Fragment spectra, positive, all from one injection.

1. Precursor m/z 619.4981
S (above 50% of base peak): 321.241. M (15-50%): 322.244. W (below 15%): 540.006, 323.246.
Tentative composition C36H68NaO6+. This scan alone may not settle the call. Estimated probability 0.70. RT 9.1 min.

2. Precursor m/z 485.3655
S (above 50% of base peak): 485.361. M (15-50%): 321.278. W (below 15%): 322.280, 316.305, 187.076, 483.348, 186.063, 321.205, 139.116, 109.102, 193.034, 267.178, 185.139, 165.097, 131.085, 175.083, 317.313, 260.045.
Tentative composition C29H50NaO4+. This ion alone may not settle the call. Estimated probability 0.51. RT 9.3 min.
Annotated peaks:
- 485.361: C29H50NaO4+ (precursor)
- 187.076: C12H11O2+

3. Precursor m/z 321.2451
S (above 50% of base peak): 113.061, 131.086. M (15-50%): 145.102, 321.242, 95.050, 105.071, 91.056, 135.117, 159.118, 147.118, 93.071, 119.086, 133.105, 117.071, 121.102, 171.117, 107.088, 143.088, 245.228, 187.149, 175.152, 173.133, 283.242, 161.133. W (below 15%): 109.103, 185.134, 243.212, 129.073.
Tentative composition C20H33O3+. This scan alone may not settle the call. Estimated probability 0.80. RT 9.0 min.
Annotated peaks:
- 321.242: C20H33O3+ (precursor)
- 245.228: C18H29+ loss of C2H4O3
- 243.212: C18H27+ loss of C2H6O3
- 187.149: C14H19+ loss of C6H14O3
- 173.133: C13H17+ loss of C7H16O3
- 171.117: C13H15+ loss of C7H18O3
- 161.133: C12H17+ loss of C8H16O3
- 159.118: C12H15+ loss of C8H18O3
- 147.118: C11H15+ loss of C9H18O3
- 145.102: C11H13+ loss of C9H20O3
- 135.117: C10H15+ loss of C10H18O3
- 131.086: C10H11+ loss of C10H22O3
- 121.102: C9H13+
- 119.086: C9H11+
- 117.071: C9H9+
- 113.061: C6H9O2+
- 109.103: C8H13+
- 105.071: C8H9+
- 95.050: C6H7O+
- 93.071: C7H9+
- 91.056: C7H7+

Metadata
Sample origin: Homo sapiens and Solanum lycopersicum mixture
Acquired on: maXis
Study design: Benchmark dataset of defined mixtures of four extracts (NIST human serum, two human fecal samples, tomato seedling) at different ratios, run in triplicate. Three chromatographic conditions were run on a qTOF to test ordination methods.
Serum percent: 25
Material: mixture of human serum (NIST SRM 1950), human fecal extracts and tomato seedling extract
Extract: 70/30 methanol/water, SPE Oasis HLB
Data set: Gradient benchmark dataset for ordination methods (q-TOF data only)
